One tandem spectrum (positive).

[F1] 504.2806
strong (>30%): 328.248 [C18H34NO4+] 269.175 [C15H25O4+] 486.271 [C24H40NO9+ (H2O lost)]
medium (5-30%): 261.060 [C10H13O8+] 329.136 329.209 [C21H29O3+] 329.251 243.050 [C10H11O7+] 445.207 [C21H33O10+ (C3H9N lost)] 328.199 [C13H30NO8+] 327.193 [C21H27O3+] 487.273 167.143 [C11H19O+]
weak (<5%): 270.178
Interpretation: Ion formula probably C24H42NO10+. Confidence 0.54. CE 35.
